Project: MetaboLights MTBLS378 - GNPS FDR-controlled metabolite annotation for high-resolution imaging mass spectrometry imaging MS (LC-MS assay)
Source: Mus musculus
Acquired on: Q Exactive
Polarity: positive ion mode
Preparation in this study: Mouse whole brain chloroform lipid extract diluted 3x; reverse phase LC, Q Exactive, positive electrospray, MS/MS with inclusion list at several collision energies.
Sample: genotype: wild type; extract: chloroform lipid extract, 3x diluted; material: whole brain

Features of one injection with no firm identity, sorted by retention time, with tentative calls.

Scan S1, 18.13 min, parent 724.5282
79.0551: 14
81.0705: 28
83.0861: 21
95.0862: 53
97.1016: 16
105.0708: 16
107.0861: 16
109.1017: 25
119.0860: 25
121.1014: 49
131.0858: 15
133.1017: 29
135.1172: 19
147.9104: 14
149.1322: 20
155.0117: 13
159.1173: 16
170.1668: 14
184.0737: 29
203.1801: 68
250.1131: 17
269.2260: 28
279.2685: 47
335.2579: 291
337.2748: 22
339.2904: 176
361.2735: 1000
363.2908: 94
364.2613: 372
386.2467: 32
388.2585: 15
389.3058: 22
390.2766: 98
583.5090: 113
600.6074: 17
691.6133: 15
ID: A weak lead: PE O-36:5, C41H74NO7P, [M+H]+. Confidence 0.51.
Annotated peaks: m/z 95.0862 C7H11+ | m/z 121.1014 C9H13+ | m/z 203.1801 C15H23+ | m/z 279.2685 C19H35O+ | m/z 335.2579 C21H35O3+ | m/z 339.2904 C21H39O3+ | m/z 361.2735 C23H37O3+ | m/z 363.2908 C23H39O3+ | m/z 364.2613 C18H39NO4P+ | m/z 390.2766 C20H41NO4P+ | m/z 583.5090 C39H67O3+

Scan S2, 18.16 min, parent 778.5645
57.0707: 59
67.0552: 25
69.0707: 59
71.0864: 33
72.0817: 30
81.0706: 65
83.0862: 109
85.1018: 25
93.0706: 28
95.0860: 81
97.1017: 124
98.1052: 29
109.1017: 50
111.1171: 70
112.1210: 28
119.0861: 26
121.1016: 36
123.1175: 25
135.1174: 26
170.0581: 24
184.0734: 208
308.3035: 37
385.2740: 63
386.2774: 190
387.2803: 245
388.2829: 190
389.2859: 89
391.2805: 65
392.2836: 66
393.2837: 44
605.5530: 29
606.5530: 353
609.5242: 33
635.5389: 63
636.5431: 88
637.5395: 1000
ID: Fragments with one fitting formula: 111.1171 C8H15+, 97.1017 C7H13+, 95.0860 C7H11+, 83.0862 C6H11+, 81.0706 C6H9+. Formula: undetermined. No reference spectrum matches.

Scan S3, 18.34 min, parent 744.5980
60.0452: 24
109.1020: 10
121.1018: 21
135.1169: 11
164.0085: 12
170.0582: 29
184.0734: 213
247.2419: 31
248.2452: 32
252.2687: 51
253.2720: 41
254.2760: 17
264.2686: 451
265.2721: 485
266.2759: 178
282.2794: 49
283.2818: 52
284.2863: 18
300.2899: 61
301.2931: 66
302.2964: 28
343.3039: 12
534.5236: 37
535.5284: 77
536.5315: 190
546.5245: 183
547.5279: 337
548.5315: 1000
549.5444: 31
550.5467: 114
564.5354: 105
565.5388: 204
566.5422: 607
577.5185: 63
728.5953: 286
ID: Likely the lipid HexCer 36:1;O3 (C42H81NO9, [M+H]+). Confidence 0.89.
Annotated peaks: m/z 252.2687 C17H34N+ | m/z 264.2686 C18H34N+ | m/z 282.2794 C18H36NO+ | m/z 300.2899 C18H38NO2+ | m/z 536.5315 C39H68+• | m/z 546.5245 C36H68NO2+ | m/z 548.5315 C40H68+• | m/z 550.5467 C40H70+• | m/z 564.5354 C36H70NO3+ | m/z 566.5422 C40H70O+• | m/z 577.5185 C37H69O4+
